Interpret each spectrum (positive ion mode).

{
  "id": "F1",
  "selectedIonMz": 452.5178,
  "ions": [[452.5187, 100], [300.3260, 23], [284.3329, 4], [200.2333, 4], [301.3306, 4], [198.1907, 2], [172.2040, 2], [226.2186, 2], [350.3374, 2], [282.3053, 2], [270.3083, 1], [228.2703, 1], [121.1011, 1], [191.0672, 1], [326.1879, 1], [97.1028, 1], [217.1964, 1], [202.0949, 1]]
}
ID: Ion formula probably C31H66N+. A better scan would help confirm this. RT 514 s.

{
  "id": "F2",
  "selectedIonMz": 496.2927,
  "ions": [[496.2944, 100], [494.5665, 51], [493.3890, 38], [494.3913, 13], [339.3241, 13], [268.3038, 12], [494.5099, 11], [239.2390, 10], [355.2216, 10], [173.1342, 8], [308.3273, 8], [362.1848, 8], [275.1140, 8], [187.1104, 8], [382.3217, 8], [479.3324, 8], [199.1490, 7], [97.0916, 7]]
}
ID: Ion formula probably C28H44NNaO3P+. Another ion of the same compound would help confirm this. RT 471 s.

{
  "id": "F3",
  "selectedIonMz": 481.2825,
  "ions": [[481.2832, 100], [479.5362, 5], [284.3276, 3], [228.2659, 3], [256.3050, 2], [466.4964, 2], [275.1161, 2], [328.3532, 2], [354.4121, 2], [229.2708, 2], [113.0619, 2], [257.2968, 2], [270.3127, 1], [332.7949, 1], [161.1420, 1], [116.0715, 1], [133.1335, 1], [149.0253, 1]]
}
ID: Ion formula C28H43NaO3P+; adduct and structure open. Another ion of the same compound would help confirm this. RT 510 s.

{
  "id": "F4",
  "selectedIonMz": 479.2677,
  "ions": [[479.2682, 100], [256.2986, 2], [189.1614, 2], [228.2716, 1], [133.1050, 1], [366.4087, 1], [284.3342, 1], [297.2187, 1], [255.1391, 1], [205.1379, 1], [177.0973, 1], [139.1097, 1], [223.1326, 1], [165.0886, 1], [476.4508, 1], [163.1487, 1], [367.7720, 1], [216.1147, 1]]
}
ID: Ion formula probably C28H41NaO3P+. Another ion of the same compound would help confirm this. RT 482 s.

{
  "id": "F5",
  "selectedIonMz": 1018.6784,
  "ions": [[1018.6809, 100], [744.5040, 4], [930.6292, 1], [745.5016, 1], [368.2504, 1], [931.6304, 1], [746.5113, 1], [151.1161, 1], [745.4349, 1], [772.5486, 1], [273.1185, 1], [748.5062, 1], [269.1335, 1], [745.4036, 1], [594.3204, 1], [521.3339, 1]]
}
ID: [M+H-H2O]+ of C53H93N7O13; probably Surfactin C, CC(C)CCCCCCCCCC1CC(O)=NC(CCC(=O)O)C(O)=NC(CC(C)C)C(O)=NC(CC(C)C)C(O)=NC(C(C)C)C(O)=NC(CC(=O)O)C(O)=NC(CC(C)C)C(O)=NC(CC(C)C)C(=O)O1 or a near isomer. Likely class: Fatty Acyls. RT 456 s.
Possible structures for C53H93N7O13 [M+H-H2O]+ (probability): Surfactin C, CC(C)CCCCCCCCCC1CC(O)=NC(CCC(=O)O)C(O)=NC(CC(C)C)C(O)=NC(CC(C)C)C(O)=NC(C(C)C)C(O)=NC(CC(=O)O)C(O)=NC(CC(C)C)C(O)=NC(CC(C)C)C(=O)O1 (36%); none of these (64%)
Annotated peaks: m/z 1018.6809 precursor; m/z 930.6292 C49H84N7O10+ (C4H8O2 lost); m/z 748.5062 C36H70N5O11+; m/z 746.5113 C40H68N5O8+; m/z 745.5016 C42H69N2O9+; m/z 745.4349 C34H61N6O12+; m/z 745.4036 C38H57N4O11+; m/z 368.2504 C14H34N5O6+

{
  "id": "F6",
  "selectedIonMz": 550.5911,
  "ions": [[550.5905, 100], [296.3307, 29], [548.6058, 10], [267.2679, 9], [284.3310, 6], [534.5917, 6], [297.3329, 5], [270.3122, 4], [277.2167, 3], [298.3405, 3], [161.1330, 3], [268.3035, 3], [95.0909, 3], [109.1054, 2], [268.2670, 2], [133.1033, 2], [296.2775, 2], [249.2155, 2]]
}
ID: Ion formula probably C37H76NO+. RT 514 s.
Annotated peaks: m/z 550.5905 precursor; m/z 296.3307 C20H42N+; m/z 284.3310 C19H42N+; m/z 267.2679 C18H35O+

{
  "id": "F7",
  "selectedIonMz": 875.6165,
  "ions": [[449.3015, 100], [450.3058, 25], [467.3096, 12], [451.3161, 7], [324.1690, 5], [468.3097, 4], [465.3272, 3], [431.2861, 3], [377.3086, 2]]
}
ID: Ion formula probably C56H84NaO6+. Likely class: Steroids and steroid derivatives. RT 478 s.
Annotated peaks: m/z 449.3015 C28H42NaO3+

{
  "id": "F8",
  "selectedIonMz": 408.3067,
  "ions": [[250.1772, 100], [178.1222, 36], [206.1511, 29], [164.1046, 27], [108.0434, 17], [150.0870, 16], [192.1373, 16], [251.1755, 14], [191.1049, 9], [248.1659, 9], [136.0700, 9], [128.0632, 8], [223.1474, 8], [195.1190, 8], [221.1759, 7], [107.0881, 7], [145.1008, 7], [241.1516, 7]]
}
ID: Ion formula probably C22H43NNaO4+. A better scan would help confirm this. RT 463 s.
Annotated peaks: m/z 250.1772 C13H25NNaO2+; m/z 221.1759 C11H25O4+; m/z 206.1511 C11H21NNaO+; m/z 192.1373 C10H19NNaO+; m/z 191.1049 C10H16NaO2+; m/z 178.1222 C11H16NO+; m/z 164.1046 C8H15NNaO+; m/z 145.1008 C11H13+

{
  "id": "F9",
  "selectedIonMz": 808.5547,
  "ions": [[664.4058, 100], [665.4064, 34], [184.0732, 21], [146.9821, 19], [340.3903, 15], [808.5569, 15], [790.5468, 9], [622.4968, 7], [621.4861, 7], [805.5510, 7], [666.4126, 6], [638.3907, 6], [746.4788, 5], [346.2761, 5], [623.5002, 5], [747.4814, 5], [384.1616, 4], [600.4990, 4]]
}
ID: Tentatively the lipid HexCer 37:3;O5 (C43H79NO11, [M+Na]+). A better scan would help confirm this. RT 500 s.
Annotated peaks: m/z 808.5569 precursor; m/z 790.5468 C43H77NNaO10+ (H2O lost); m/z 664.4058 C34H59NNaO10+; m/z 638.3907 C32H57NNaO10+; m/z 623.5002 C39H68NaO4+; m/z 621.4861 C41H65O4+; m/z 346.2761 C22H36NO2+; m/z 184.0732 C10H11NNaO+

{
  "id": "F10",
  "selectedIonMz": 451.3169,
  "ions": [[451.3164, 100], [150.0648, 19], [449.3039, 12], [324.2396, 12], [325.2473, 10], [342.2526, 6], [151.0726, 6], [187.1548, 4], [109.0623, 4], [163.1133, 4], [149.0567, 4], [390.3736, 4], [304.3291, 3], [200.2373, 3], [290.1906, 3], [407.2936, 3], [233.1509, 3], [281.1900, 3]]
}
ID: Ion formula probably C28H44NaO3+. A better scan would help confirm this. RT 444 s.

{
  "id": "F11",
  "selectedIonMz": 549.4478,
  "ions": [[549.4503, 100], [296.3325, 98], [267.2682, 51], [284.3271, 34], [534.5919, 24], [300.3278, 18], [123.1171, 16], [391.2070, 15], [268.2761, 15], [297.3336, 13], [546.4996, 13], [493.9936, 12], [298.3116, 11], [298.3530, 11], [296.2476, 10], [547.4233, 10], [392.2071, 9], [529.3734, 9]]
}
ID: Ion formula C32H62NaO5+; adduct and structure open. Another ion of the same compound would help confirm this. RT 523 s.

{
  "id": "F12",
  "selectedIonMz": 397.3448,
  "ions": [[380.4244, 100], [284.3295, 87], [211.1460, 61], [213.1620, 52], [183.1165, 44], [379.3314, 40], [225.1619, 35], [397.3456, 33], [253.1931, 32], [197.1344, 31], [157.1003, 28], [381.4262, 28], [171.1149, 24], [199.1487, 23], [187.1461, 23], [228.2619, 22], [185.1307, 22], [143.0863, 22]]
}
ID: Ion formula probably C28H45O+. A better scan would help confirm this. RT 498 s.

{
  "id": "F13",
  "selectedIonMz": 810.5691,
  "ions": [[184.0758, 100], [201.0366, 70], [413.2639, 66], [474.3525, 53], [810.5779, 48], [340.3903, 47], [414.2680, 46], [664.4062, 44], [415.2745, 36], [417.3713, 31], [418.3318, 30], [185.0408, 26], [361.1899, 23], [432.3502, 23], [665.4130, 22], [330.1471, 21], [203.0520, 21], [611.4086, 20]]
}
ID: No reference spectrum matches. No confident formula. RT 504 s.

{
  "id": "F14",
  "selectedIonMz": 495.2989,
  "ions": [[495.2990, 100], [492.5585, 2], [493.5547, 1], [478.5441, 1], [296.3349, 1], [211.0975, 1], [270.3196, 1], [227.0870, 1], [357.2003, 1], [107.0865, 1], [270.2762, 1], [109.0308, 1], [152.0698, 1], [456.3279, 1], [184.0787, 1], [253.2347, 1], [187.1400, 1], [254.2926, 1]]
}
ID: Ion formula C29H45NaO3P+; adduct and structure open. Another ion of the same compound would help confirm this. RT 507 s.

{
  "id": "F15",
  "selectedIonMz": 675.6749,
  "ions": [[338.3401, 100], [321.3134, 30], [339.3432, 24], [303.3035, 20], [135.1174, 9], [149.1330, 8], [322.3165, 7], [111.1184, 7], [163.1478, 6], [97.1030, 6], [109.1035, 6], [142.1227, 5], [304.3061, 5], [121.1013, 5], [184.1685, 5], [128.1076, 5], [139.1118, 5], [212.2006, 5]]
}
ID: Ion formula C44H87N2O2+; adduct and structure open. Another ion of the same compound would help confirm this. RT 505 s.

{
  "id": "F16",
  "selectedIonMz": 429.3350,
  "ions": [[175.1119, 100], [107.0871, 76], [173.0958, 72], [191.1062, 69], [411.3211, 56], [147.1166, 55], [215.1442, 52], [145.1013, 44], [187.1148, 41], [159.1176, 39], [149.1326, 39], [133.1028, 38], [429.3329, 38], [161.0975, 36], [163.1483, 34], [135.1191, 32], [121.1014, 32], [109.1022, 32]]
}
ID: C28H45O3+; most likely C28H44O3 as [M+H]+. No structure assigned. Likely class: Steroids and steroid derivatives. RT 488 s.
Possible structures for C28H44O3 [M+H]+ (probability): Ergosterol peroxide, CC(C)C(C)C=CC(C)C1CCC2C1(C)CCC1C23C=CC2(CC(O)CCC12C)OO3 (30%); CC(C)CC=CC(C)C1CCC2C1(C)CCC1C23C=CC2(CC(C)(O)CCC12C)OO3 (9%); CC(C)C(C)C=CC(C)C1CCC2(C)C1CCC1C3(C)CCC(O)CC34C=CC12OO4 (4%); none of these (57%)
Annotated peaks: m/z 429.3329 precursor; m/z 215.1442 C15H19O+; m/z 191.1062 C12H15O2+; m/z 175.1119 C12H15O+; m/z 173.0958 C12H13O+; m/z 163.1483 C12H19+; m/z 159.1176 C12H15+; m/z 149.1326 C11H17+; m/z 147.1166 C11H15+; m/z 145.1013 C11H13+; m/z 121.1014 C9H13+; m/z 109.1022 C8H13+

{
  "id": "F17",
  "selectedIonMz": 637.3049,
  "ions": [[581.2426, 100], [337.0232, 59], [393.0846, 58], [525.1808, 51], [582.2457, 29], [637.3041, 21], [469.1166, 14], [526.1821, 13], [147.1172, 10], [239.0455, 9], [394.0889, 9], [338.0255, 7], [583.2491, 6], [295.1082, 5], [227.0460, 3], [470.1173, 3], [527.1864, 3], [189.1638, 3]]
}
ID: Ion formula probably C33H51O8P2+. RT 452 s.
Possible structures for C33H50O8P2 [M+H]+ (probability): CC(C)(C)c1ccc(OP2(=O)OCC3(CO2)COP(=O)(Oc2ccc(C(C)(C)C)cc2C(C)(C)C)OC3)c(C(C)(C)C)c1 (47%); none of these (53%)
Annotated peaks: m/z 637.3041 precursor; m/z 581.2426 C29H43O8P2+ (C4H8 lost); m/z 525.1808 C25H35O8P2+; m/z 469.1166 C21H27O8P2+; m/z 337.0232 C11H15O8P2+; m/z 239.0455 C4H17O7P2+; m/z 147.1172 C11H15+

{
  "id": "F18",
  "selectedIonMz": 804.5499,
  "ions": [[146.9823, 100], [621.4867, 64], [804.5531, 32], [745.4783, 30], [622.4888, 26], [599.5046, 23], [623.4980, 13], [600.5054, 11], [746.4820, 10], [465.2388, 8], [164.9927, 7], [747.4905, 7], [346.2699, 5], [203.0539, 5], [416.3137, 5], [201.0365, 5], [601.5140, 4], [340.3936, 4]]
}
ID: Tentatively the lipid PC 36:4 (C44H80NO8P, [M+Na]+). RT 493 s.
Annotated peaks: m/z 804.5531 precursor; m/z 745.4783 C41H71NaO8P+ (C3H9N lost); m/z 416.3137 C24H43NNaO3+; m/z 340.3936 C23H50N+; m/z 164.9927 C2H7NaO5P+; m/z 146.9823 C2H5NaO4P+

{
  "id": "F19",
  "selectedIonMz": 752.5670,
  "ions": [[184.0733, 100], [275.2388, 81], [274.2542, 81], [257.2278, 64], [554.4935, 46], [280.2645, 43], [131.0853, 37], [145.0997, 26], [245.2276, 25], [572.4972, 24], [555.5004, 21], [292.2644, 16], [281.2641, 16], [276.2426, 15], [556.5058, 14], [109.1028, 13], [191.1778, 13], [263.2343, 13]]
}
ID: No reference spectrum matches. No confident formula. Small ions: 131.0853 C10H11+. RT 499 s.

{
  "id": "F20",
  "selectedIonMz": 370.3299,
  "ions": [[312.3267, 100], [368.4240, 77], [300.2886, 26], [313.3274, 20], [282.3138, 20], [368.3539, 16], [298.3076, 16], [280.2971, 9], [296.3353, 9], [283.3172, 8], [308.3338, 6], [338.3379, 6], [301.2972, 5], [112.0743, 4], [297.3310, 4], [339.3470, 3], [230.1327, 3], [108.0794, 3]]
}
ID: Ion formula C22H44NO3+; adduct and structure open. A better scan would help confirm this. RT 517 s.

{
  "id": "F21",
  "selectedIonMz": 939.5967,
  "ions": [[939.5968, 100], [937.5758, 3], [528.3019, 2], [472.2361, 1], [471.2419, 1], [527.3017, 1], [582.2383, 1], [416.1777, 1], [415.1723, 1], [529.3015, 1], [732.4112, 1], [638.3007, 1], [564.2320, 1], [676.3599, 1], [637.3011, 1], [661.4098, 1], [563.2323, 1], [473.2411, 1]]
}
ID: Ion formula probably C56H84NaO10+. Another ion of the same compound would help confirm this. RT 522 s.
Annotated peaks: m/z 939.5968 precursor; m/z 564.2320 C30H37NaO9+•

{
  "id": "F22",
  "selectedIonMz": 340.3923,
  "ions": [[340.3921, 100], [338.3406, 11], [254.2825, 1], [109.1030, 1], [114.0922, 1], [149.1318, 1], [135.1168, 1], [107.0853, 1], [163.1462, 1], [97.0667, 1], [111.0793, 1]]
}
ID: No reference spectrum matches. No confident formula. Small ions: 135.1168 C10H15+, 114.0922 C6H12NO+, 107.0853 C8H11+. RT 510 s.

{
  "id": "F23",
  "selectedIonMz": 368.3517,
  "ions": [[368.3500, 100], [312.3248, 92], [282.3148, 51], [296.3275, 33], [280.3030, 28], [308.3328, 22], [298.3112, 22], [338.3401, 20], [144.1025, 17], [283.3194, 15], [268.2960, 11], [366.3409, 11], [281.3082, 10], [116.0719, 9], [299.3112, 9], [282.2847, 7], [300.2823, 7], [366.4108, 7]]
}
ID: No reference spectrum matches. No confident formula. Precursor loses C2H4O2 to 308.3328. Small ions: 144.1025 C7H14NO2+. RT 519 s.

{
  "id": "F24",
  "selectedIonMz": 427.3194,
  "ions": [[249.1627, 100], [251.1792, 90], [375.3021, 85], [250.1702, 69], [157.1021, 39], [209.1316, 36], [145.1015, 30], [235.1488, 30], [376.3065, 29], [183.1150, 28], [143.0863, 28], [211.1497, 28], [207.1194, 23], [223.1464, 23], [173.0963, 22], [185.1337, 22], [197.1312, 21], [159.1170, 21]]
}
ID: Ion formula C28H43O3+; adduct and structure open. A better scan would help confirm this. RT 478 s.

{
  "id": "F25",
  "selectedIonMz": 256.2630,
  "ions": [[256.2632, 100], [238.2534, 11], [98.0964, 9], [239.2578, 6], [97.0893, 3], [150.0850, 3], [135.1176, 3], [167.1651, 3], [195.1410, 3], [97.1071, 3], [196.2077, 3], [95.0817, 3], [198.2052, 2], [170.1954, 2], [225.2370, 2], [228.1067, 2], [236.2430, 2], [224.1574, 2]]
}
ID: Ion formula C16H34NO+; adduct and structure open. RT 478 s.

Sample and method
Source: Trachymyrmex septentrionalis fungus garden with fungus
Instrument: maXis
Strain: JKS1884
Material: fungus garden
Method: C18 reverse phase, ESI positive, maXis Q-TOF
Extract: dichloromethane-methanol 2:1
Title: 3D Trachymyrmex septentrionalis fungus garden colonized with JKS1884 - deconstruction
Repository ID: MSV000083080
